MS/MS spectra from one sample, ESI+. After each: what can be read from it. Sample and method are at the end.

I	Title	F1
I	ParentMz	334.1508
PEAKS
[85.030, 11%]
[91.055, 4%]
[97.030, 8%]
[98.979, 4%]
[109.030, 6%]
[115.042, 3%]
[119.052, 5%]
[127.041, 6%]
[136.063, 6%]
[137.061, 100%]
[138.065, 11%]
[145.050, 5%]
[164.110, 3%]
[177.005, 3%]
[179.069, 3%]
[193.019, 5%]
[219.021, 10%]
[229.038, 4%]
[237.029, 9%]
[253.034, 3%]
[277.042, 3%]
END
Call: Ion formula probably C14H24NO8+. A better scan would help confirm this. Estimated probability 0.87. Eluted at 41 s.
Peaks:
- m/z 145.050 C6H9O4+
- m/z 137.061 C8H9O2+
- m/z 109.030 C6H5O2+
- m/z 97.030 C5H5O2+

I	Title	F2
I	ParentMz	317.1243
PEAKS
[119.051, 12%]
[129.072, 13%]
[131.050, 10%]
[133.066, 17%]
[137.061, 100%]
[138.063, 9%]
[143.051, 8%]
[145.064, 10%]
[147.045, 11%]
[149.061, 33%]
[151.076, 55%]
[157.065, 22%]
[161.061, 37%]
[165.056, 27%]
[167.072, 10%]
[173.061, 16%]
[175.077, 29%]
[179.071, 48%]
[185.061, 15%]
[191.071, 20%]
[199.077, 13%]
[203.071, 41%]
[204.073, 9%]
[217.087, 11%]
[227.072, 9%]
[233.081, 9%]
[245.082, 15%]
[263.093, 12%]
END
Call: [M+H]+ of C14H20O8; a weak lead is Hydroxytyrosol 1-O-glucoside, OCC1OC(OCCc2ccc(O)c(O)c2)C(O)C(O)C1O or something close to it. Estimated probability 0.56. Eluted at 42 s.
Possible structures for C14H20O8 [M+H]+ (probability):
- Hydroxytyrosol 1-O-glucoside, OCC1OC(OCCc2ccc(O)c(O)c2)C(O)C(O)C1O 11%
- other 89%
Peaks:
- m/z 263.093 C14H15O5+ (3 H2O lost)
- m/z 245.082 C14H13O4+ (H8O4 lost)
- m/z 233.081 C13H13O4+ (CH8O4 lost)
- m/z 227.072 C14H11O3+ (H10O5 lost)
- m/z 217.087 C13H13O3+
- m/z 203.071 C12H11O3+
- m/z 199.077 C13H11O2+
- m/z 191.071 C11H11O3+
- m/z 185.061 C12H9O2+
- m/z 179.071 C10H11O3+
- m/z 175.077 C11H11O2+
- m/z 173.061 C11H9O2+
- m/z 167.072 C9H11O3+
- m/z 165.056 C9H9O3+
- m/z 161.061 C10H9O2+
- m/z 157.065 C11H9O+
- m/z 151.076 C9H11O2+
- m/z 149.061 C9H9O2+
- m/z 147.045 C9H7O2+
- m/z 143.051 C10H7O+
- m/z 137.061 C8H9O2+
- m/z 133.066 C9H9O+
- m/z 131.050 C9H7O+
- m/z 129.072 C10H9+
- m/z 119.051 C8H7O+

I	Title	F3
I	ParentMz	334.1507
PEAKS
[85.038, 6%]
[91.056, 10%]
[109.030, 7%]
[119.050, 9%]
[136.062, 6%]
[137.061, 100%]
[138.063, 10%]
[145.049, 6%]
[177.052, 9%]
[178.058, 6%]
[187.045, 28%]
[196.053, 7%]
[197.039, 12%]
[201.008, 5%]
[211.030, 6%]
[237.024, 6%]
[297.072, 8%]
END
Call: Ion formula probably C14H24NO8+. Estimated probability 0.89. Eluted at 44 s.
Peaks:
- m/z 137.061 C8H9O2+
- m/z 136.062 C4H10NO4+
- m/z 119.050 C8H7O+
- m/z 109.030 C6H5O2+

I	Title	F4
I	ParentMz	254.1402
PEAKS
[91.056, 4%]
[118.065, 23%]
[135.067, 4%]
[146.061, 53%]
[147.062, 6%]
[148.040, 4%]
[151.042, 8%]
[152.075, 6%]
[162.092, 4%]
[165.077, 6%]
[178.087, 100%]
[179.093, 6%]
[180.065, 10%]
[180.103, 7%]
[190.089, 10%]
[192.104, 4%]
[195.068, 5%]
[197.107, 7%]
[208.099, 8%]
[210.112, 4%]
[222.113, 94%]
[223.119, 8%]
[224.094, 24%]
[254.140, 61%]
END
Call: Ion formula probably C13H20NO4+. Estimated probability 0.68. Eluted at 55 s.
Peaks:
- m/z 254.140 precursor
- m/z 224.094 C11H14NO4+ (C2H6 lost)
- m/z 222.113 C12H16NO3+ (CH4O lost)
- m/z 208.099 C11H14NO3+ (C2H6O lost)
- m/z 192.104 C11H14NO2+ (C2H6O2 lost)
- m/z 180.103 C10H14NO2+ (C3H6O2 lost)
- m/z 178.087 C10H12NO2+ (C3H8O2 lost)
- m/z 118.065 C8H8N+

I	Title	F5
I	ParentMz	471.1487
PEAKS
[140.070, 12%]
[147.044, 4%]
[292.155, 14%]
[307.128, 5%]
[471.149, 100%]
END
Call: Ion formula C19H28NaO12+; adduct and structure open. This ion alone may not settle the call. Eluted at 62 s.

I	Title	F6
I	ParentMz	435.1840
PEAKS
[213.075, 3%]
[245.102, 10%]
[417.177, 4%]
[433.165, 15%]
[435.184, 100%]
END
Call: Ion formula probably C17H32NaO11+. A better scan would help confirm this. Estimated probability 0.69. Eluted at 64 s.
Peaks:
- m/z 435.184 precursor
- m/z 417.177 C17H30NaO10+ (H2O lost)
- m/z 213.075 C8H14NaO5+

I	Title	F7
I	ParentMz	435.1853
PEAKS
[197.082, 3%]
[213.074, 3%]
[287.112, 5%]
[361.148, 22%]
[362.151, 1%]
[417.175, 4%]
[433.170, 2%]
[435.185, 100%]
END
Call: Likely formula C17H32O11 ([M+Na]+, ion C17H32NaO11+). Estimated probability 0.70. Eluted at 67 s.
Peaks:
- m/z 435.185 precursor
- m/z 417.175 C17H30NaO10+ (H2O lost)
- m/z 361.148 C14H26NaO9+ (C3H6O2 lost)
- m/z 287.112 C11H20NaO7+
- m/z 213.074 C8H14NaO5+
- m/z 197.082 C10H13O4+

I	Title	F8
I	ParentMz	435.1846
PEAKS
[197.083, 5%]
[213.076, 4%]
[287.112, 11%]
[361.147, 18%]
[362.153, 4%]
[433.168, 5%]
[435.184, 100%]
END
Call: Ion formula probably C17H32NaO11+. A better scan would help confirm this. Eluted at 69 s.

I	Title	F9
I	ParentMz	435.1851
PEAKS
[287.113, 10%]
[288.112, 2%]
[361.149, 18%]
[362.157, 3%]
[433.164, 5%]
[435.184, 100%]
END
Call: Likely formula C17H32O11 ([M+Na]+, ion C17H32NaO11+). Estimated probability 0.72. Eluted at 77 s.
Peaks:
- m/z 435.184 precursor
- m/z 361.149 C14H26NaO9+ (C3H6O2 lost)
- m/z 287.113 C11H20NaO7+

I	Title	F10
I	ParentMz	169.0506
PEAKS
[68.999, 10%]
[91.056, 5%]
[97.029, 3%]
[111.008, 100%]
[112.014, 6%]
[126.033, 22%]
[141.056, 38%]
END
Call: [M+H]+ of C8H8O4; best candidate, uncertain: 2,6-Dimethoxyquinone, COC1=CC(=O)C=C(OC)C1=O. Estimated probability 0.60. Eluted at 83 s.
Possible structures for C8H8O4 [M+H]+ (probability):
- 2,6-Dimethoxyquinone, COC1=CC(=O)C=C(OC)C1=O 60%
- 2,5-Dimethoxy-1,4-benzoquinone, COC1=CC(=O)C(OC)=CC1=O 14%
- 4,5-dimethoxycyclohexa-3,5-diene-1,2-dione, COC1=CC(=O)C(=O)C=C1OC 5%
- 3,5-dimethoxycyclohexa-3,5-diene-1,2-dione, COC1=CC(=O)C(=O)C(OC)=C1 4%
- other 17%
Peaks:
- m/z 141.056 C7H9O3+ (CO lost)
- m/z 126.033 C6H6O3+•
- m/z 111.008 C5H3O3+ (C3H6O lost)

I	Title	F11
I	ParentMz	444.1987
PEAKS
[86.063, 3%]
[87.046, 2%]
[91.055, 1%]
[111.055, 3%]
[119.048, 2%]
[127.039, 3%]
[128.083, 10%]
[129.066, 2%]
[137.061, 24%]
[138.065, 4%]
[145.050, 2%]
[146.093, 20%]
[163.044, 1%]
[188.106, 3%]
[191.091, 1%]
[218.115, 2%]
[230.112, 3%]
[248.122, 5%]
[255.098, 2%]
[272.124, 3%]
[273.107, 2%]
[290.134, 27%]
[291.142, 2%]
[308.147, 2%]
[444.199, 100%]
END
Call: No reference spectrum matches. No confident formula. Small ions: 146.093 C5H12N3O2+, 137.061 C8H9O2+, 111.055 C5H7N2O+. Eluted at 92 s.

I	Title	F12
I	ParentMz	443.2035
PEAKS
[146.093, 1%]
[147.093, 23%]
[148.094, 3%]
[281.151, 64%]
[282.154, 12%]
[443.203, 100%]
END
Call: Ion formula probably C20H31N2O9+. Estimated probability 0.53. Eluted at 97 s.
Peaks:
- m/z 443.203 precursor
- m/z 281.151 C14H21N2O4+
- m/z 147.093 C9H11N2+

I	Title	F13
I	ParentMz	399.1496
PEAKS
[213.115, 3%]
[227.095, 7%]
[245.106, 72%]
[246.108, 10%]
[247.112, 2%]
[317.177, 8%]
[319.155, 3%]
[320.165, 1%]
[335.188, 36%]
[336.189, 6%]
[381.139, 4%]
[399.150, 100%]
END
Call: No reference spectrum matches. Ranked ion formulas (unconfirmed): C20H23N4O3S+ 0.67. Top candidate: [M+H]+ of C20H22N4O3S. Under C20H23N4O3S+: main product ions: 381.139 C20H21N4O2S+, 335.188 C20H23N4O+, 317.177 C20H21N4+, 245.106 C12H13N4O2+, 227.095 C12H11N4O+, 213.115 C12H13N4+. Eluted at 112 s.

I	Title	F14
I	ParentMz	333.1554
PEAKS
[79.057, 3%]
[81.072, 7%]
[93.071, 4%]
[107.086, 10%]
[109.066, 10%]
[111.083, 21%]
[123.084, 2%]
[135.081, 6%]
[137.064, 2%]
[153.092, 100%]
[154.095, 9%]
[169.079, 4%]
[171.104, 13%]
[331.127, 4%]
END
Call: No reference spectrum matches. Ranked ion formulas (unconfirmed): C15H25O8+ 0.65. Top candidate: [M+H]+ of C15H24O8. Under C15H25O8+: fragment formulas: 153.092 C9H13O2+, 135.081 C9H11O+, 109.066 C7H9O+, 107.086 C8H11+. Neutral losses: C6H10O5 to 171.104, C6H12O6 to 153.092. Eluted at 128 s.

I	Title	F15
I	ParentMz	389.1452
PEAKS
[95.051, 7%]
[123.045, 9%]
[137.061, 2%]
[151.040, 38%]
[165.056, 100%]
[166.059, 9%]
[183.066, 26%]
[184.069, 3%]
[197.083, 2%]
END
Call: Likely formula C17H24O10 ([M+H]+, ion C17H25O10+). Estimated probability 0.83. Eluted at 137 s.
Possible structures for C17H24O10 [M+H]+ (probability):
- CC=C1C(OC2OC(CO)C(O)CC2O)OC=C(C(=O)OC)C1CC(=O)O (in silico) 13%
- other 87%
Peaks:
- m/z 183.066 C9H11O4+
- m/z 165.056 C9H9O3+
- m/z 151.040 C8H7O3+
- m/z 123.045 C7H7O2+

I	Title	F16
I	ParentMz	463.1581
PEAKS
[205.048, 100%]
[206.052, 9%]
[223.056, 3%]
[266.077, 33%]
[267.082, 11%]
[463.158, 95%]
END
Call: [M+Na]+ of C21H28O10; best candidate, uncertain: COc1cc(C(O)C(CO)Oc2c(OC)cc(C(O)C(O)CO)cc2OC)ccc1O. Estimated probability 0.60. Eluted at 143 s.
Possible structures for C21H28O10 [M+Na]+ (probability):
- COc1cc(C(O)C(CO)Oc2c(OC)cc(C(O)C(O)CO)cc2OC)ccc1O 60%
- other 40%
Peaks:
- m/z 463.158 precursor
- m/z 266.077 C11H15NaO6+•
- m/z 205.048 C9H10NaO4+

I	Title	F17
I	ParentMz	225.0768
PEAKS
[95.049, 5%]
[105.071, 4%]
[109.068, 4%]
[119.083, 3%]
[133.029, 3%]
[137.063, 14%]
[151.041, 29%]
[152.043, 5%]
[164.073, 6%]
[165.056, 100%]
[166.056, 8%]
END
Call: [M+H]+ of C11H12O5; a weak lead is Sinapic acid, COc1cc(C=CC(=O)O)cc(OC)c1O or something close to it. A better scan would help confirm this. Estimated probability 0.57. Eluted at 167 s.
Possible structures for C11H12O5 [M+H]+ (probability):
- Sinapic acid, COc1cc(C=CC(=O)O)cc(OC)c1O 40%
- 3-(3-hydroxy-4,5-dimethoxyphenyl)prop-2-enoic acid, COc1cc(C=CC(=O)O)cc(O)c1OC 5%
- other 55%
Peaks:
- m/z 165.056 C9H9O3+ (C2H4O2 lost)
- m/z 95.049 C6H7O+

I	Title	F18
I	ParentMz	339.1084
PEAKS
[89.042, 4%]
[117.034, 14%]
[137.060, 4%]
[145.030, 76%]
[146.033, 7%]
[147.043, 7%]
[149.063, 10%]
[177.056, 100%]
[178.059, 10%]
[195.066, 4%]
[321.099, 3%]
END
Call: [M+H-H2O]+ of C16H20O9; a weak lead is HY-N2723, COc1cc(C=CC(=O)OCC2OC(O)C(O)C(O)C2O)ccc1O or something close to it. Estimated probability 0.51. Eluted at 171 s.
Possible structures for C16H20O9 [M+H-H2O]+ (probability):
- HY-N2723, COc1cc(C=CC(=O)OCC2OC(O)C(O)C(O)C2O)ccc1O 10%
- Feruloyl Hexoside, COc1cc(C=CC(=O)OC2OC(CO)C(O)C(O)C2O)ccc1O 10%
- other 80%
Peaks:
- m/z 177.056 C10H9O3+
- m/z 145.030 C9H5O2+
- m/z 117.034 C8H5O+

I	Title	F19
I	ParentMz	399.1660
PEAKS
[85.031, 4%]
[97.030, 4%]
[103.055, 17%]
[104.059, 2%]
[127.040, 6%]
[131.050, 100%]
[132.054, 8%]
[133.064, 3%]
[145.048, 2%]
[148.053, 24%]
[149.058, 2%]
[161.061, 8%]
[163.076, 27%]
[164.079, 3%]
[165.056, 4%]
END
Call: [M+H-H2O]+ of C19H28O10; a weak lead is COc1cc(C=CCO)ccc1OC(CO)COC1OC(CO)C(O)C(O)C1O or something close to it. Estimated probability 0.50. Eluted at 176 s.
Possible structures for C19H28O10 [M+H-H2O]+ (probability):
- COc1cc(C=CCO)ccc1OC(CO)COC1OC(CO)C(O)C(O)C1O 14%
- COc1cc(C=CCOC(CO)COC2OC(CO)C(O)C(O)C2O)ccc1O 4%
- other 82%
Peaks:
- m/z 165.056 C9H9O3+
- m/z 163.076 C10H11O2+
- m/z 161.061 C10H9O2+
- m/z 148.053 C9H8O2+•
- m/z 131.050 C9H7O+
- m/z 127.040 C6H7O3+
- m/z 103.055 C8H7+

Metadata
Source given for the study: food metagenome
Mass spectrometer: maXis
This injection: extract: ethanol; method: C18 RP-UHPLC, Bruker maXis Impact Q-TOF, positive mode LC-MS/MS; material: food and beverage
Dataset: Global Foodomics dataset 3500
